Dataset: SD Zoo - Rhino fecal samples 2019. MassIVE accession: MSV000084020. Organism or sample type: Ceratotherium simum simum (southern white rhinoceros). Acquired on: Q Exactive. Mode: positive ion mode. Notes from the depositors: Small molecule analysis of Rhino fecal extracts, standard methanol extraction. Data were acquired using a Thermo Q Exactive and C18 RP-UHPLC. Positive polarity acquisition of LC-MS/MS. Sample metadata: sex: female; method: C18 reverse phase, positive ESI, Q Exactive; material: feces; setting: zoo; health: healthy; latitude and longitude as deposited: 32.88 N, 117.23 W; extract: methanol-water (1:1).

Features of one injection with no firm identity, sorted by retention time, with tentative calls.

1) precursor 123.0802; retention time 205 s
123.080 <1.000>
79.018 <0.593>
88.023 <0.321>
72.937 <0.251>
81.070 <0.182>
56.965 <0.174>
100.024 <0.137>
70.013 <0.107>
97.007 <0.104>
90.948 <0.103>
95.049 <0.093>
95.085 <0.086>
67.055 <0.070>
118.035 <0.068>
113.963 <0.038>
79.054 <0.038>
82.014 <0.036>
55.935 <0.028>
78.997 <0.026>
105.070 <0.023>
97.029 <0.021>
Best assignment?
Likely formula C8H10O ([M+H]+, ion C8H11O+).

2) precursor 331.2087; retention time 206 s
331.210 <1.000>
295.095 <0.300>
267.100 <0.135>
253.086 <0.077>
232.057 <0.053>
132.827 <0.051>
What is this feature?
Ion formula C15H32NaO6+; adduct and structure open. This ion alone may not settle the call.

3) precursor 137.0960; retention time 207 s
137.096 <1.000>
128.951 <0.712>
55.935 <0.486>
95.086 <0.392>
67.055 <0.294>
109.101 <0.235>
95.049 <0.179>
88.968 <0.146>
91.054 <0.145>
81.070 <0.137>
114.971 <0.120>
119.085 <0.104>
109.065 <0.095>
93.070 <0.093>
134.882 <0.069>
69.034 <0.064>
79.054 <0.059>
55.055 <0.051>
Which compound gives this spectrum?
Ion formula C9H13O+; adduct and structure open.
Peak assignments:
137.096: C9H13O+ (precursor)
119.085: C9H11+ loss of H2O
109.101: C8H13+ loss of CO
109.065: C7H9O+ loss of C2H4
95.086: C7H11+ loss of C2H2O
95.049: C6H7O+ loss of C3H6
93.070: C7H9+ loss of C2H4O
91.054: C7H7+ loss of C2H6O
81.070: C6H9+ loss of C3H4O
79.054: C6H7+ loss of C3H6O
69.034: C4H5O+ loss of C5H8
67.055: C5H7+ loss of C4H6O
55.055: C4H7+ loss of C5H6O
